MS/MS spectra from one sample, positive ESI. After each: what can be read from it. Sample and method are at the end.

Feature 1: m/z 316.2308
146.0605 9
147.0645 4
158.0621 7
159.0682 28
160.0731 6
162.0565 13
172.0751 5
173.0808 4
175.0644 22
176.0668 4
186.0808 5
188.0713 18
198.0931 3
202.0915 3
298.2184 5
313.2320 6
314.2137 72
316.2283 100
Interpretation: C20H30NO2+; most likely C20H29NO2 as [M+H]+. No structure assigned. Confidence 0.96. RT 297 s.
Peak assignments: 146.0605 C9H8NO+ (C11H22O lost); 162.0565 C9H8NO2+ (C11H22 lost); 172.0751 C11H10NO+ (C9H20O lost); 188.0713 C11H10NO2+ (C9H20 lost); 298.2184 C20H28NO+ (H2O lost); 316.2283 C20H30NO2+ (precursor)
Candidates for C20H29NO2 [M+H]+, with the chance of each: 1-hydroxy-2-undecylquinolin-4-one, CCCCCCCCCCCc1cc(=O)c2ccccc2n1O (0.46); 3-hydroxy-2-undecyl-1H-quinolin-4-one, CCCCCCCCCCCc1[nH]c2ccccc2c(=O)c1O (0.06); 2-decyl-1-hydroxy-3-methylquinolin-4-one, CCCCCCCCCCc1c(C)c(=O)c2ccccc2n1O (0.04); none of these (0.44)

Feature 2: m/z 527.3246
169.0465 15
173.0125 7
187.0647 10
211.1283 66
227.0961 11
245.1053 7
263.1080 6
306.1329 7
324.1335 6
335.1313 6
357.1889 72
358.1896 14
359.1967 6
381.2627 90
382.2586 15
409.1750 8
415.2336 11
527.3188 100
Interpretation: Likely Rha-C10-C10, CCCCCCCC(CC(=O)O)OC(=O)CC(CCCCCCC)OC1OC(C)C(O)C(O)C1O or a close isomer (C26H48O9, [M+Na]+). Confidence 0.75. RT 303 s.
Peak assignments: 169.0465 C6H10NaO4+; 211.1283 C10H20NaO3+; 527.3188 C26H48NaO9+ (precursor)
Candidates for C26H48O9 [M+Na]+, with the chance of each: Rha-C10-C10, CCCCCCCC(CC(=O)O)OC(=O)CC(CCCCCCC)OC1OC(C)C(O)C(O)C1O (0.75); none of these (0.25)

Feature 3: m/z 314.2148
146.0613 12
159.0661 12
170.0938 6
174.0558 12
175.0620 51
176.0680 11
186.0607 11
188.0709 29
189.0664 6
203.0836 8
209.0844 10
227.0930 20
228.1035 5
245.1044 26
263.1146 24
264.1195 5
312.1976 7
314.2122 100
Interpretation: C20H28NO2+; most likely C20H27NO2 as [M+H]+. No structure assigned. RT 307 s.

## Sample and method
Organism or sample type: Pseudomonas aeruginosa
MS platform: microTOF LC
Extract: ethyl acetate/methanol
Genotype: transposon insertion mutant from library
Strain: PA14
Title: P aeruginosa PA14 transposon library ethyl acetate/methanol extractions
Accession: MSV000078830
